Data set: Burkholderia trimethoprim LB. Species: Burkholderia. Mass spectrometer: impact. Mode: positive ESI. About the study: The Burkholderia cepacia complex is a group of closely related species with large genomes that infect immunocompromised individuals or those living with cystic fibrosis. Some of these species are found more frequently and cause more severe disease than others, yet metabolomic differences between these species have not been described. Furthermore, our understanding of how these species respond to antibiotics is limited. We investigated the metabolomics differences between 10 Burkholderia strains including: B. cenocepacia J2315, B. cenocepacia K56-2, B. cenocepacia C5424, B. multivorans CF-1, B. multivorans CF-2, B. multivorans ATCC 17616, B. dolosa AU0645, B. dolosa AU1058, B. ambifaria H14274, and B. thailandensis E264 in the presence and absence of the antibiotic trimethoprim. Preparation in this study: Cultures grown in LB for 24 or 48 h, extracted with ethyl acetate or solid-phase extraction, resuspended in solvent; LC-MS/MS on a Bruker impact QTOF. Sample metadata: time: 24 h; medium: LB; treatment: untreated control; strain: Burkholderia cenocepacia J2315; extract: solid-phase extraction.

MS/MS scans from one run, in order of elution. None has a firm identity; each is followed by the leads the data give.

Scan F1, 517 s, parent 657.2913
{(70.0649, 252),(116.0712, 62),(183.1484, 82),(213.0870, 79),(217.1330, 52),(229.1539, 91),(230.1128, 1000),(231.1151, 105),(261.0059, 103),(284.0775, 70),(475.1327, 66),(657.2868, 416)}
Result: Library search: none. No confident formula. Fragments with one fitting formula: 116.0712 C5H10NO2+, 70.0649 C4H8N+. Commonly read as 70.0649 (proline immonium), though other structures fit.

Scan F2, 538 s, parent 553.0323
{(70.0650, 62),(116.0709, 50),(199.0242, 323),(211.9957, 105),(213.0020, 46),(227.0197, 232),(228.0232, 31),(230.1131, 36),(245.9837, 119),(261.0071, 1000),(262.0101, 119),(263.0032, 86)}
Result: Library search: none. No confident formula. Fragments with one fitting formula: 116.0709 C5H10NO2+, 70.0650 C4H8N+.

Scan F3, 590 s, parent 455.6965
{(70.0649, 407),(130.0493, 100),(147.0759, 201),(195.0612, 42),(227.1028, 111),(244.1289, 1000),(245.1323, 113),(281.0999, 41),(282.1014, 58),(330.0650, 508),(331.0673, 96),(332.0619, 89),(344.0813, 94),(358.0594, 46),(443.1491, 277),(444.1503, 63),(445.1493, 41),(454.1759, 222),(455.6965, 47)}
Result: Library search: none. No confident formula. Fragments with one fitting formula: 147.0759 C5H11N2O3+, 130.0493 C5H8NO3+, 70.0649 C4H8N+. Commonly read as 70.0649 (proline immonium), though other structures fit.
